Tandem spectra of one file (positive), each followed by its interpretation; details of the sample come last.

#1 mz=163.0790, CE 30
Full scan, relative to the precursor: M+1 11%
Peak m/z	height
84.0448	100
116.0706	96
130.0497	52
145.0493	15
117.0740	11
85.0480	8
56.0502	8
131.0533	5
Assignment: [M+H]+ of C6H11NO4, probably Glutamic acid gamma methyl ester, COC(=O)CCC(N)C(=O)O. What was isolated is the M+1 isotope of that ion. Elutes at 121 s.

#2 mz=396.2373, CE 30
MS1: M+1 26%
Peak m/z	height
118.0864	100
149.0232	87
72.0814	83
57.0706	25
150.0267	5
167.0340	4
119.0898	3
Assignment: Formula candidates: C21H34NO6+ 0.89. Under C21H34NO6+: peaks explained: 167.0340 C8H7O4+, 149.0232 C8H5O3+, 118.0864 C5H12NO2+, 72.0814 C4H10N+, 57.0706 C4H9+. Elutes at 121 s.

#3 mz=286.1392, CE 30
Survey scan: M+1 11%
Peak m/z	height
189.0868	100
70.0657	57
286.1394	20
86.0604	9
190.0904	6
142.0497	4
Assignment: Likely O=C(O)CNC(=O)C1CC(O)CN1C(=O)C1CCCN1 or a close isomer (C12H19N3O5, [M+H]+). Elutes at 122 s.
Possible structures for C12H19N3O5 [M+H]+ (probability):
O=C(O)CNC(=O)C1CC(O)CN1C(=O)C1CCCN1 (71%)
not listed (29%)
Peaks:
m/z 70.0657 C4H8N+
m/z 86.0604 C4H8NO+
m/z 189.0868 C7H13N2O4+ (loss of C5H7NO)
m/z 286.1394 C12H20N3O5+ (precursor)

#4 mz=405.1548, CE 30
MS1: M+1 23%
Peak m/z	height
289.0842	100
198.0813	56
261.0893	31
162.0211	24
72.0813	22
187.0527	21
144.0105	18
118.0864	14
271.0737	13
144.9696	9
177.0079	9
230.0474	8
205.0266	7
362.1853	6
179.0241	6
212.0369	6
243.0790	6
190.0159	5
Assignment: Likely iron adduct ion: FeC15H34O7Na+. Elutes at 122 s.

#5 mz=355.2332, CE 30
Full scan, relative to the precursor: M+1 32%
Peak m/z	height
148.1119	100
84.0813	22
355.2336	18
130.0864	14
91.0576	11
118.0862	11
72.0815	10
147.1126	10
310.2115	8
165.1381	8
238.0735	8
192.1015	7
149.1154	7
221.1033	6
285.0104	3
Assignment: Formula candidates: C17H31N4O4+ 0.52. If right, neutral C17H30N4O4, [M+H]+. Under C17H31N4O4+: fragments: 192.1015 C11H14NO2+, 165.1381 C10H17N2+, 148.1119 C10H14N+, 147.1126 C6H15N2O2+, 130.0864 C6H12NO2+, 118.0862 C5H12NO2+, 84.0813 C5H10N+, 72.0815 C4H10N+. Elutes at 122 s.

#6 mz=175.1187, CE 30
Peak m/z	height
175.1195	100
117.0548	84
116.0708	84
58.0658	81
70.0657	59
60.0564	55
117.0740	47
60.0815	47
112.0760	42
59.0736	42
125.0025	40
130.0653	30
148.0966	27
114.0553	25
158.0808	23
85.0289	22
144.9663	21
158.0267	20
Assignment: Ion formula probably C6H15N4O2+. Elutes at 122 s.
Peaks:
m/z 58.0658 C3H8N+
m/z 60.0815 C3H10N+
m/z 70.0657 C4H8N+
m/z 85.0289 C4H5O2+ (loss of C2H10N4)
m/z 114.0553 C5H8NO2+ (loss of CH7N3)
m/z 116.0708 C5H10NO2+ (loss of CH5N3)
m/z 175.1195 C6H15N4O2+ (precursor)

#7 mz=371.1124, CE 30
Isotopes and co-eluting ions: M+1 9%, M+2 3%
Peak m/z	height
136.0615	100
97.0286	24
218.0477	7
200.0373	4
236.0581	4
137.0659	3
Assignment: [M+H]+ of C13H18N6O5S, probably s-adenosyl-l-cysteine, Nc1ncnc2c1ncn2C1OC(CSCC(N)C(=O)O)C(O)C1O. Elutes at 123 s.
Possible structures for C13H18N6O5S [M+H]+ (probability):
s-adenosyl-l-cysteine, Nc1ncnc2c1ncn2C1OC(CSCC(N)C(=O)O)C(O)C1O (72%)
not listed (28%)
Peaks:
m/z 97.0286 C5H5O2+
m/z 218.0477 C8H12NO4S+

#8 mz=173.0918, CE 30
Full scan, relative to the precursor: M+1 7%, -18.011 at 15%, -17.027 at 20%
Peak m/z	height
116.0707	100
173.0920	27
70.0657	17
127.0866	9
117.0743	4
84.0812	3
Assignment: Likely Glycyl-L-proline, NCC(=O)N1CCCC1C(=O)O or a close isomer (C7H12N2O3, [M+H]+). Elutes at 123 s.
Possible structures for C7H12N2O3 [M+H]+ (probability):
Glycyl-L-proline, NCC(=O)N1CCCC1C(=O)O (83%)
not listed (17%)
Peaks:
m/z 70.0657 C4H8N+
m/z 116.0707 C5H10NO2+ (loss of C2H3NO)
m/z 127.0866 C6H11N2O+ (loss of CH2O2)
m/z 173.0920 C7H13N2O3+ (precursor)

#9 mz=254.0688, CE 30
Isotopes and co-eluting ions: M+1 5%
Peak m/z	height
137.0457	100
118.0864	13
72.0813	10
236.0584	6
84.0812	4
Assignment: Ion formula probably C8H16NO6S+. This scan alone may not settle the call. Elutes at 123 s.
Peaks:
m/z 72.0813 C4H10N+
m/z 118.0864 C5H12NO2+
m/z 137.0457 C4H9O5+
m/z 236.0584 C8H14NO5S+ (loss of H2O)

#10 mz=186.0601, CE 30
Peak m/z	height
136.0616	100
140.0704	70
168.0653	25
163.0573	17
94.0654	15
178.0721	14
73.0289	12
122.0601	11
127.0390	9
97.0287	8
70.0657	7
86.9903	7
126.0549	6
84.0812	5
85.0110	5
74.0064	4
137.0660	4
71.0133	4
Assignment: Small ions: 126.0549 C6H8NO2+, 122.0601 C7H8NO+, 97.0287 C5H5O2+, 94.0654 C6H8N+, 84.0812 C5H10N+, 73.0289 C3H5O2+, 70.0657 C4H8N+. The spectrum may be mixed. Elutes at 123 s.

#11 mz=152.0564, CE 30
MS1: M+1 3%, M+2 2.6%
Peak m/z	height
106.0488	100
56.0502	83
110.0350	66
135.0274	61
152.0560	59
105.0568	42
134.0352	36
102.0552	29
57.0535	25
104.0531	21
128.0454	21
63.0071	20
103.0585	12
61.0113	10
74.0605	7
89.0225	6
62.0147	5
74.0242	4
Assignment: Composition C5H6N5O+; not identified further. This scan alone may not settle the call. Elutes at 123 s.

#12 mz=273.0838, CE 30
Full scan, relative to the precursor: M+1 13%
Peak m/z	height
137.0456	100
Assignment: Ion formula probably C10H9N8O2+. Elutes at 124 s.
Peaks:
m/z 137.0456 C5H5N4O+

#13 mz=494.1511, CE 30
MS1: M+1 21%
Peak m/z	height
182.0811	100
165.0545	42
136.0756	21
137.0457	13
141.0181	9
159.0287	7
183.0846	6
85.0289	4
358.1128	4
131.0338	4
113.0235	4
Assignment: Small ions: 137.0457 C5H5N4O+, 136.0756 C8H10NO+. Formula candidates: C20H24N5O10+ 0.31. Elutes at 125 s.

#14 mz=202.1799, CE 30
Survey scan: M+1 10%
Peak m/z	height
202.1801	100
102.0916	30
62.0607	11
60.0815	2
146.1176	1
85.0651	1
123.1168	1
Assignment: [M+H]+ of C11H23NO2, probably 4-Hydroxy-1-(2-hydroxyethyl)-2,2,6,6-tetramethylpiperidine, CC1(C)CC(O)CC(C)(C)N1CCO. Class: Piperidines. Elutes at 125 s.
Possible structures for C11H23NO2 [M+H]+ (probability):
4-Hydroxy-1-(2-hydroxyethyl)-2,2,6,6-tetramethylpiperidine, CC1(C)CC(O)CC(C)(C)N1CCO (78%)
1-(2-hydroxyethyl)-2,2,5,6-tetramethylpiperidin-4-ol, CC1C(O)CC(C)(C)N(CCO)C1C (4%)
1-(2-hydroxyethyl)-2,2,5,5-tetramethylpiperidin-4-ol, CC1(C)CN(CCO)C(C)(C)CC1O (4%)
not listed (14%)
Peaks:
m/z 60.0815 C3H10N+
m/z 62.0607 C2H8NO+
m/z 85.0651 C5H9O+
m/z 102.0916 C5H12NO+
m/z 123.1168 C9H15+ (loss of C2H9NO2)
m/z 146.1176 C7H16NO2+ (loss of C4H8)
m/z 202.1801 C11H24NO2+ (precursor)

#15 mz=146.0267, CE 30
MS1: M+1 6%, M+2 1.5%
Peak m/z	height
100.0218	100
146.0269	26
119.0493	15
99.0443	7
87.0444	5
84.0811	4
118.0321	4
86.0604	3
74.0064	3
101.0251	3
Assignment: Likely formula C5H7NO2S ([M+H]+, ion C5H8NO2S+). Elutes at 125 s.
Possible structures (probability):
2-methylidene-1,3-thiazolidine-4-carboxylic acid, C=C1NC(C(=O)O)CS1 as [M+H]+ (21%)
N-acetyl-l-cysteine, CC(=O)NC(CS)C(=O)O as [M+H-H2O]+ (6%)
not listed (73%)
Peaks:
m/z 87.0444 C4H7O2+ (loss of CHNS)
m/z 99.0443 C5H7O2+ (loss of HNS)
m/z 100.0218 C4H6NS+ (loss of CH2O2)
m/z 146.0269 C5H8NO2S+ (precursor)

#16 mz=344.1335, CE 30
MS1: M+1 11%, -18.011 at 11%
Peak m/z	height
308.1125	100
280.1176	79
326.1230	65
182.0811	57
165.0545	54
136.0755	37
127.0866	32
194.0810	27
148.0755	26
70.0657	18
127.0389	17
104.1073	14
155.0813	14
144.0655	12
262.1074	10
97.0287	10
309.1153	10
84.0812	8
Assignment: Likely N-Fructosyl tyrosine, O=C(O)C(Cc1ccc(O)cc1)NCC1(O)OC(CO)C(O)C1O or a close isomer (C15H21NO8, [M+H]+). Class: Carboxylic acids and derivatives. Elutes at 125 s.
Possible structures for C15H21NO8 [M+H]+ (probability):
N-Fructosyl tyrosine, O=C(O)C(Cc1ccc(O)cc1)NCC1(O)OC(CO)C(O)C1O (23%)
N-(1-deoxy-fructopyranos-1-yl)-tyrosine betaine, O=C(O)C(Cc1ccc(O)cc1)NCC1(O)OCC(O)C(O)C1O (15%)
O=C(O)C(Cc1ccc(O)cc1)NCC(=O)C(O)C(O)C(O)CO (3%)
not listed (59%)
Peaks:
m/z 70.0657 C4H8N+
m/z 84.0812 C5H10N+
m/z 97.0287 C5H5O2+
m/z 104.1073 C5H14NO+
m/z 127.0389 C6H7O3+
m/z 136.0755 C8H10NO+
m/z 144.0655 C6H10NO3+
m/z 148.0755 C9H10NO+
m/z 165.0545 C9H9O3+
m/z 182.0811 C9H12NO3+
m/z 194.0810 C10H12NO3+
m/z 262.1074 C14H16NO4+ (loss of CH6O4)
m/z 280.1176 C14H18NO5+ (loss of CH2O2 + H2O)
m/z 308.1125 C15H18NO6+ (loss of 2 H2O)
m/z 326.1230 C15H20NO7+ (loss of H2O)

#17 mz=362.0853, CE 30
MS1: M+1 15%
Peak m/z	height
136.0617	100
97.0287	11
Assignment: Likely formula C11H16N5O7P ([M+H]+, ion C11H17N5O7P+). Elutes at 125 s.
Possible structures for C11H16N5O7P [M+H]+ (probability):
COP(=O)(O)OCC1OC(n2cnc3c(N)ncnc32)C(O)C1O (16%)
not listed (84%)
Peaks:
m/z 97.0287 C5H5O2+
m/z 136.0617 C5H6N5+

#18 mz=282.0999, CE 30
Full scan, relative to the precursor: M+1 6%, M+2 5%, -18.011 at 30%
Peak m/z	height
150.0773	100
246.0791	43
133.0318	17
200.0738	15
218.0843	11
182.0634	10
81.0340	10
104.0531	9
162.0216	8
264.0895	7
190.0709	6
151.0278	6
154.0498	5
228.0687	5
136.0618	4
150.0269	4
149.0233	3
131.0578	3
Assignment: Neutral losses: 2 H2O to 246.0791, CH2O2 + H2O to 218.0843. Small ions: 81.0340 C5H5O+. Elutes at 126 s.

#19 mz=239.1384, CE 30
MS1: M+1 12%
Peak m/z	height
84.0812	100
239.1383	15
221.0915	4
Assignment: Ion formula probably C12H19N2O3+. Elutes at 127 s.
Peaks:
m/z 84.0812 C5H10N+
m/z 239.1383 C12H19N2O3+ (precursor)

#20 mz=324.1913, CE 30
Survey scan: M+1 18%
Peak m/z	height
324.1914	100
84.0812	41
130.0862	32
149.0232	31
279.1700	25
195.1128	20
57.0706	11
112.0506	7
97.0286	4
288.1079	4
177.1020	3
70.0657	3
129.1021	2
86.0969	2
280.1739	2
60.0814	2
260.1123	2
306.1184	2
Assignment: Ion formula probably C16H26N3O4+. Elutes at 127 s.
Peaks:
m/z 57.0706 C4H9+
m/z 60.0814 C3H10N+
m/z 70.0657 C4H8N+
m/z 84.0812 C5H10N+
m/z 86.0969 C5H12N+
m/z 97.0286 C5H5O2+
m/z 112.0506 C4H6N3O+
m/z 129.1021 C6H13N2O+
m/z 130.0862 C6H12NO2+
m/z 149.0232 C8H5O3+
m/z 177.1020 C10H13N2O+
m/z 195.1128 C10H15N2O2+
m/z 279.1700 C15H23N2O3+ (loss of CH3NO)
m/z 324.1914 C16H26N3O4+ (precursor)

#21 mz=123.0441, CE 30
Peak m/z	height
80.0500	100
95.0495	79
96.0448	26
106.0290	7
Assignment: Ion formula probably C7H7O2+. May be an in-source fragment. The spectrum may be mixed. Elutes at 127 s.

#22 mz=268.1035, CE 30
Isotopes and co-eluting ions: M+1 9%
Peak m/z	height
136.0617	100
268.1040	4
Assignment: Tentatively Adenosine, Nc1ncnc2c1ncn2C1OC(CO)C(O)C1O or a related isomer (C10H13N5O4, [M+H]+). Elutes at 128 s.
Possible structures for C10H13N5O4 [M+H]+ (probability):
Adenosine, Nc1ncnc2c1ncn2C1OC(CO)C(O)C1O (28%)
not listed (72%)
Peaks:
m/z 136.0617 C5H6N5+
m/z 268.1040 C10H14N5O4+ (precursor)

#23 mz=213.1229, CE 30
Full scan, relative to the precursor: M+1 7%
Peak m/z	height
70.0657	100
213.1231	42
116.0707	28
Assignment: Tentatively Pro-Pro, O=C(O)C1CCCN1C(=O)C1CCCN1 or a related isomer (C10H16N2O3, [M+H]+). Class: Carboxylic acids and derivatives. Elutes at 128 s.
Possible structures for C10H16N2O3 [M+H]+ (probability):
Pro-Pro, O=C(O)C1CCCN1C(=O)C1CCCN1 (62%)
not listed (38%)
Peaks:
m/z 70.0657 C4H8N+
m/z 116.0707 C5H10NO2+ (loss of C5H7NO)
m/z 213.1231 C10H17N2O3+ (precursor)

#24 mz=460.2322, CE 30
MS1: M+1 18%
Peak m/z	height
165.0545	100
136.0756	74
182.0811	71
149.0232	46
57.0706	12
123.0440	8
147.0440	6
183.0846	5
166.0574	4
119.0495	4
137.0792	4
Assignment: Small ions: 136.0756 C8H10NO+, 123.0440 C7H7O2+. Elutes at 128 s.

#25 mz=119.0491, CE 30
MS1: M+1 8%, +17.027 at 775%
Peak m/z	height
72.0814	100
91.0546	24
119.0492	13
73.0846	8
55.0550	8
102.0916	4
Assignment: Ion formula probably C8H7O+. May be an in-source fragment. Much of the strong signal is not assigned to this ion. Elutes at 128 s.

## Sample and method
Species: Mus musculus
Instrument: Thermo Q Exactive Orbitrap
Run details: material: kidney; time: day 21 after surgery; treatment: sham surgery; strain: C57BL/6; method: positive mode
Study: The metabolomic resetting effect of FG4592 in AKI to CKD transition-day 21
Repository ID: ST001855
